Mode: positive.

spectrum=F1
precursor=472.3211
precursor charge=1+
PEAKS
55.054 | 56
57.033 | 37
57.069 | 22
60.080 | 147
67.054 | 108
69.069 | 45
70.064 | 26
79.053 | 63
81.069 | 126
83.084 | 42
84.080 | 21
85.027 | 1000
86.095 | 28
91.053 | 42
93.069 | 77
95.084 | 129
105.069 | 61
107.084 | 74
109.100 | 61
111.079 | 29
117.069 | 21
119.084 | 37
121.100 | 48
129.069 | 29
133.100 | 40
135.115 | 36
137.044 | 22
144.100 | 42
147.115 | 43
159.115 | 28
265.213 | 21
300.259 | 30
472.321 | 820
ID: By mass alone: 67.054 C5H7+, 60.080 C3H10N+, 55.054 C4H7+. RT = 329 s

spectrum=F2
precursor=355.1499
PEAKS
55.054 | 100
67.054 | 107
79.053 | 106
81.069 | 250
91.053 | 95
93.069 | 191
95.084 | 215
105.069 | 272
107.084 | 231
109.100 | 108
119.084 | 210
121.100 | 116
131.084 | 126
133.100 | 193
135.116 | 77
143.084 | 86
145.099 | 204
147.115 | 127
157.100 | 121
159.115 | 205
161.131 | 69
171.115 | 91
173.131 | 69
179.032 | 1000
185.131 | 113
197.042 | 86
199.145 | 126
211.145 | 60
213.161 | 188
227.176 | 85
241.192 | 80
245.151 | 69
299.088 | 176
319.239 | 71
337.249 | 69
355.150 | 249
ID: Ion formula probably C16H23N2O7+. The call may need more than this one scan. RT = 337 s

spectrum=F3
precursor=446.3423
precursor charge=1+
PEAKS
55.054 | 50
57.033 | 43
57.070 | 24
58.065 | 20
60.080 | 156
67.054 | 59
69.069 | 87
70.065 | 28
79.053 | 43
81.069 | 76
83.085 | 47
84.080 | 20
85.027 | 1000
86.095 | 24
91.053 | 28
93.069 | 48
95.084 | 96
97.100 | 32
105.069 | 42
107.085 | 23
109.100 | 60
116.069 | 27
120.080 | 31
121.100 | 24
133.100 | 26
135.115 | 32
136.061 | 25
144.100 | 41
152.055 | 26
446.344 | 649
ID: By mass alone: 69.069 C5H9+, 67.054 C5H7+, 60.080 C3H10N+. RT = 325 s

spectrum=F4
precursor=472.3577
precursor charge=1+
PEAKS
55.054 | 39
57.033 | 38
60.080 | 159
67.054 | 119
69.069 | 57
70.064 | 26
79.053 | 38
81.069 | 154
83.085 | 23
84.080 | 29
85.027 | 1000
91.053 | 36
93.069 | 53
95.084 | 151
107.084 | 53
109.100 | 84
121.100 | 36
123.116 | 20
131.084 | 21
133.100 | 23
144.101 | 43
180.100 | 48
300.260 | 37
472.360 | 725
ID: By mass alone: 69.069 C5H9+, 67.054 C5H7+, 60.080 C3H10N+. RT = 340 s

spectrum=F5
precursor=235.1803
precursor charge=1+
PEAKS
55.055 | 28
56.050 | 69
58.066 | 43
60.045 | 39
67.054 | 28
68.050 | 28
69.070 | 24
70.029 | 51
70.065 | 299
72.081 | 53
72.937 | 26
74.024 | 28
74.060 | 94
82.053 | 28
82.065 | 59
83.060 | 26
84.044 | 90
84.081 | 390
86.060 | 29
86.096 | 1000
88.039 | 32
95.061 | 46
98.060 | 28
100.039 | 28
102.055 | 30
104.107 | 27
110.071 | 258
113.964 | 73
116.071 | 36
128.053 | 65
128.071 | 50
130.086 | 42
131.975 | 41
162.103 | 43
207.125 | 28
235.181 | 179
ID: Ion C14H23N2O+, likely [M+H]+ of C14H22N2O; structure open. RT = 63 s.
Peak formulas, by exact mass: 56.050 C3H6N+; 58.066 C3H8N+; 70.029 C3H4NO+; 70.065 C4H8N+; 72.081 C4H10N+; 74.060 C3H8NO+; 82.065 C5H8N+; 84.044 C4H6NO+; 84.081 C5H10N+; 86.096 C5H12N+; 95.061 C5H7N2+; 235.181 C14H23N2O+ precursor

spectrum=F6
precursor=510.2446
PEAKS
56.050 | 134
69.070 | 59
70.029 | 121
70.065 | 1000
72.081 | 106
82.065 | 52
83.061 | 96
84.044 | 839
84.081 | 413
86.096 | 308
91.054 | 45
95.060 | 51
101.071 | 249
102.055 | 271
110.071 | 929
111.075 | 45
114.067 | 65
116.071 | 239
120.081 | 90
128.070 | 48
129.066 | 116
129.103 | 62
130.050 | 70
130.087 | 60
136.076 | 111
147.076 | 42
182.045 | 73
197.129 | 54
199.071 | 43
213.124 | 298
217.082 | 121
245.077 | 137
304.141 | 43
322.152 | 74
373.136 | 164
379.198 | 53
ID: By mass alone: 136.076 C8H10NO+, 130.087 C6H12NO2+, 130.050 C5H8NO3+, 129.103 C6H13N2O+, 129.066 C5H9N2O2+, 120.081 C8H10N+, 116.071 C5H10NO2+, 102.055 C4H8NO2+, 101.071 C4H9N2O+, 95.060 C5H7N2+, 86.096 C5H12N+, 84.081 C5H10N+, 84.044 C4H6NO+, 83.061 C4H7N2+, 82.065 C5H8N+, 72.081 C4H10N+, 70.065 C4H8N+, 70.029 C3H4NO+, 69.070 C5H9+, 56.050 C3H6N+. Candidate ion formulas, none certain: C24H36N3O9+ 0.29. RT = 210 s

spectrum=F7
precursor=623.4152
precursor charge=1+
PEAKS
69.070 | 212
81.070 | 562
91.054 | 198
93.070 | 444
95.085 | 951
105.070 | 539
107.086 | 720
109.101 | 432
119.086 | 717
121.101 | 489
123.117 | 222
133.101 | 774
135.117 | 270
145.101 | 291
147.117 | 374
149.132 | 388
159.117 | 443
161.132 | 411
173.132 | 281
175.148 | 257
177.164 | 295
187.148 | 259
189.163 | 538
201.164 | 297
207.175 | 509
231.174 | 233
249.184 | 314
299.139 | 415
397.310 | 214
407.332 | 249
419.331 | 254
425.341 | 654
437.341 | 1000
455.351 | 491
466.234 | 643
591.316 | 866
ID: By mass alone: 173.132 C13H17+, 161.132 C12H17+, 159.117 C12H15+, 149.132 C11H17+, 147.117 C11H15+, 145.101 C11H13+, 135.117 C10H15+, 133.101 C10H13+, 123.117 C9H15+, 121.101 C9H13+, 119.086 C9H11+, 109.101 C8H13+, 107.086 C8H11+, 105.070 C8H9+, 95.085 C7H11+, 93.070 C7H9+, 91.054 C7H7+, 81.070 C6H9+, 69.070 C5H9+. RT = 315 s

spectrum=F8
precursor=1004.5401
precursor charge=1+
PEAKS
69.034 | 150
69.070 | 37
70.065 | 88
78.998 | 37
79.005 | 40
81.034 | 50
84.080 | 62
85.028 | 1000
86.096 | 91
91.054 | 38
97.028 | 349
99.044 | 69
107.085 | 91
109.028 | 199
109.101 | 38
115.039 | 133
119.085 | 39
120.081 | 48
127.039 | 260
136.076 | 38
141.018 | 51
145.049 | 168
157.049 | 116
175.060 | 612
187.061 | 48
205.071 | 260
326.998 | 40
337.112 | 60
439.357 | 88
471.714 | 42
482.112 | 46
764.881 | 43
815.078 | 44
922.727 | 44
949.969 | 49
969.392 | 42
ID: By mass alone: 115.039 C5H7O3+, 109.028 C6H5O2+, 107.085 C8H11+, 97.028 C5H5O2+, 86.096 C5H12N+, 85.028 C4H5O2+, 84.080 C5H10N+, 70.065 C4H8N+, 69.034 C4H5O+. RT = 292 s

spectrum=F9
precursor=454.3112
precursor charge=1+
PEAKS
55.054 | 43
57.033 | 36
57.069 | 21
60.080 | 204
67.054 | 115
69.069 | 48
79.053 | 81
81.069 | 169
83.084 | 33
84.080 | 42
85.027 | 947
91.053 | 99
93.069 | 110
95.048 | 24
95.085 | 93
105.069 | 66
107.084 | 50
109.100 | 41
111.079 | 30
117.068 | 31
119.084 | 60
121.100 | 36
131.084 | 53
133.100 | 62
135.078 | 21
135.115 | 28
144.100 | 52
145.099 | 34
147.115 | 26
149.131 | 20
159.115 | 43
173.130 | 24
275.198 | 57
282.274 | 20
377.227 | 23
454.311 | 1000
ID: By mass alone: 67.054 C5H7+, 60.080 C3H10N+. RT = 341 s

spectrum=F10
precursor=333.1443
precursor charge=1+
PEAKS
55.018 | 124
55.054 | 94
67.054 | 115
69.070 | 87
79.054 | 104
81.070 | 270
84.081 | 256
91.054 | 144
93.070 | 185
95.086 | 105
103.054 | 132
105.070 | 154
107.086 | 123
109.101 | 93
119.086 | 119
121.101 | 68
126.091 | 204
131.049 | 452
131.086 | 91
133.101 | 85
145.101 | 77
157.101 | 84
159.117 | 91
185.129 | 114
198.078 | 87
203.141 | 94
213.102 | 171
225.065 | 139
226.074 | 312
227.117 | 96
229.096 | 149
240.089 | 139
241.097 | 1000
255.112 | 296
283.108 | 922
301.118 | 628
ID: Ion C17H21N2O5+, likely [M+H]+ of C17H20N2O5; structure open. This scan alone may not settle the call. RT = 282 s.
Peak formulas, by exact mass: 55.018 C3H3O+; 55.054 C4H7+; 67.054 C5H7+; 69.070 C5H9+; 79.054 C6H7+; 81.070 C6H9+; 84.081 C5H10N+; 91.054 C7H7+; 93.070 C7H9+; 95.086 C7H11+; 103.054 C8H7+; 105.070 C8H9+; 107.086 C8H11+; 109.101 C8H13+; 119.086 C9H11+; 121.101 C9H13+; 126.091 C7H12NO+; 131.049 C9H7O+; 131.086 C10H11+; 133.101 C10H13+; 145.101 C11H13+; 157.101 C12H13+; 159.117 C12H15+; 185.129 C9H17N2O2+; 213.102 C13H13N2O+; 226.074 C13H10N2O2+•; 227.117 C14H15N2O+; 229.096 C13H13N2O2+; 240.089 C14H12N2O2+•; 241.097 C14H13N2O2+; 255.112 C15H15N2O2+; 283.108 C16H15N2O3+; 301.118 C16H17N2O4+

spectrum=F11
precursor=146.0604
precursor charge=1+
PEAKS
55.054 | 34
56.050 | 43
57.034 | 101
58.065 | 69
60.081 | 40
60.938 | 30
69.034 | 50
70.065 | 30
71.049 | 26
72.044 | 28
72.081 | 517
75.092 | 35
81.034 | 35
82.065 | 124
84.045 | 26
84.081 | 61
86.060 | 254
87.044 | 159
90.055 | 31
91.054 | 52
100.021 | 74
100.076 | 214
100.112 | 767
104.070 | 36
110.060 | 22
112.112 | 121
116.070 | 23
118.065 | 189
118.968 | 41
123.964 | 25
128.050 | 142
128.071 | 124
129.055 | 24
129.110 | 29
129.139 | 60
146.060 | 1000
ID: Ion formula probably C9H8NO+. RT = 71 s

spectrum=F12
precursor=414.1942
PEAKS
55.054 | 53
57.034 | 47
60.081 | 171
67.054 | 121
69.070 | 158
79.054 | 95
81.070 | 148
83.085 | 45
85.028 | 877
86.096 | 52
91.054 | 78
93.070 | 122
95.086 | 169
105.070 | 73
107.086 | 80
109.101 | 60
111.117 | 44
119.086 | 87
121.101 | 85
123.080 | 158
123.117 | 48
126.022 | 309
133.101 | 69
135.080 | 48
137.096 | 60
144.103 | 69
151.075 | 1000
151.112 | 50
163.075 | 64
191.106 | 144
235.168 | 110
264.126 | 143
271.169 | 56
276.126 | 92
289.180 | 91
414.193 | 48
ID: Ion C20H32NO6S+, likely [M+H]+ of C20H31NO6S; structure open. RT = 315 s.
Structure candidates for C20H31NO6S [M+H]+, most likely first: Cc1c(O)cc2c(c1C)OC(C)(CCCC(C)C(=O)NCCS(=O)(=O)O)CC2 (in silico), p=0.19; not listed, p=0.81
Peak formulas, by exact mass: 55.054 C4H7+; 57.034 C3H5O+; 60.081 C3H10N+; 67.054 C5H7+; 69.070 C5H9+; 79.054 C6H7+; 81.070 C6H9+; 83.085 C6H11+; 85.028 C4H5O2+; 86.096 C5H12N+; 91.054 C7H7+; 93.070 C7H9+; 95.086 C7H11+; 105.070 C8H9+; 107.086 C8H11+; 109.101 C8H13+; 111.117 C8H15+; 119.086 C9H11+; 121.101 C9H13+; 123.080 C8H11O+; 123.117 C9H15+; 126.022 C2H8NO3S+; 133.101 C10H13+; 135.080 C9H11O+; 137.096 C9H13O+; 144.103 C7H14NO2+; 151.075 C9H11O2+; 151.112 C10H15O+; 163.075 C10H11O2+; 191.106 C12H15O2+; 264.126 C11H22NO4S+; 271.169 C18H23O2+; 276.126 C12H22NO4S+; 289.180 C18H25O3+; 414.193 C20H32NO6S+ precursor

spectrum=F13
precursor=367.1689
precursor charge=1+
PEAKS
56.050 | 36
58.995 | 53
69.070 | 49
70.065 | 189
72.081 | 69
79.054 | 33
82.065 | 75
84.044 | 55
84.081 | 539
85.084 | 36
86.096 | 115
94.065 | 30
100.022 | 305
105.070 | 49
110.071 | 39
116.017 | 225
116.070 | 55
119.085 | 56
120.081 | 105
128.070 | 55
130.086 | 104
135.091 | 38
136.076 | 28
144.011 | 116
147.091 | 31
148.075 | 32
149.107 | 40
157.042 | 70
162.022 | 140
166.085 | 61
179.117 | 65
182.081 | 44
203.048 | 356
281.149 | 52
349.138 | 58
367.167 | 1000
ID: Candidate ion formulas, none certain: C18H27N2O4S+ 0.51. If right, neutral C18H26N2O4S, [M+H]+. Assuming C18H27N2O4S+: peaks explained: 281.149 C14H21N2O4+, 203.048 C7H11N2O3S+, 182.081 C9H12NO3+, 179.117 C10H15N2O+, 162.022 C5H8NO3S+, 157.042 C6H9N2OS+, 149.107 C9H13N2+, 148.075 C9H10NO+, 147.091 C9H11N2+, 144.011 C5H6NO2S+, 136.076 C8H10NO+, 135.091 C8H11N2+, 130.086 C6H12NO2+, 128.070 C6H10NO2+, 120.081 C8H10N+, 119.085 C9H11+, 116.070 C5H10NO2+, 116.017 C4H6NOS+, 105.070 C8H9+, 100.022 C4H6NS+, 94.065 C6H8N+, 86.096 C5H12N+, 84.081 C5H10N+, 84.044 C4H6NO+, 82.065 C5H8N+, 79.054 C6H7+, 72.081 C4H10N+, 70.065 C4H8N+, 69.070 C5H9+, 58.995 C2H3S+, 56.050 C3H6N+. RT = 204 s

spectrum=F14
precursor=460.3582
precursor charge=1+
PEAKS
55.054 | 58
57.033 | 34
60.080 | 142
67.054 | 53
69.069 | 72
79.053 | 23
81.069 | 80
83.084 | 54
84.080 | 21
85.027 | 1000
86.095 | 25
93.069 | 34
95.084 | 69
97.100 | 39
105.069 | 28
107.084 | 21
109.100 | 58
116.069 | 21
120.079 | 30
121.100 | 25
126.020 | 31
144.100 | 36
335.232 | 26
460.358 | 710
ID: By mass alone: 69.069 C5H9+, 67.054 C5H7+, 60.080 C3H10N+, 55.054 C4H7+. RT = 337 s

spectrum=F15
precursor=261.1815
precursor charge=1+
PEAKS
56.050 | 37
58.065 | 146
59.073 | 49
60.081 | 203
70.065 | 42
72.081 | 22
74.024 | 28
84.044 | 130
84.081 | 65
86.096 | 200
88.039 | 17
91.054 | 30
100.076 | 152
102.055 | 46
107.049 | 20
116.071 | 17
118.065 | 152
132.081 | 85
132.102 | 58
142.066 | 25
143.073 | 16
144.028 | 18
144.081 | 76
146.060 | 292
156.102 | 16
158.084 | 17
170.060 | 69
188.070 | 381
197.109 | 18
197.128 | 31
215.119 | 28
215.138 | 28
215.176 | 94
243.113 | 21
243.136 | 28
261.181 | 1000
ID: Ion formula probably C12H25N2O4+. The call may need more than this one scan. RT = 188 s.
Peak formulas, by exact mass: 56.050 C3H6N+; 58.065 C3H8N+; 60.081 C3H10N+; 70.065 C4H8N+; 72.081 C4H10N+; 74.024 C2H4NO2+; 84.044 C4H6NO+; 84.081 C5H10N+; 86.096 C5H12N+; 88.039 C3H6NO2+; 91.054 C7H7+; 100.076 C5H10NO+; 102.055 C4H8NO2+; 107.049 C7H7O+; 116.071 C5H10NO2+; 118.065 C8H8N+; 132.081 C9H10N+; 132.102 C6H14NO2+; 142.066 C10H8N+; 144.081 C10H10N+; 156.102 C8H14NO2+; 197.128 C10H17N2O2+; 215.176 C11H23N2O2+; 261.181 C12H25N2O4+ precursor

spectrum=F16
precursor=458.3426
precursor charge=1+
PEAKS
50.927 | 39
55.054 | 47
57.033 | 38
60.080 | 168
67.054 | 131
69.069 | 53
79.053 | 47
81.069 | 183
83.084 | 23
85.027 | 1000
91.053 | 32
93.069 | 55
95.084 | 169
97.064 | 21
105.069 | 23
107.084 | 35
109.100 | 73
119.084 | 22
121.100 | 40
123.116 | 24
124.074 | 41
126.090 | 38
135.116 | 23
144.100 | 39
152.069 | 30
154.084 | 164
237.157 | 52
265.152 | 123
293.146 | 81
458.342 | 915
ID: By mass alone: 69.069 C5H9+, 67.054 C5H7+, 60.080 C3H10N+. RT = 327 s

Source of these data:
Sample origin: Mus musculus
Mass spectrometer: Q Exactive
This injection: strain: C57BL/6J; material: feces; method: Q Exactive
Title: Hyperglycemic Gut Antibiotic Resilience
Repository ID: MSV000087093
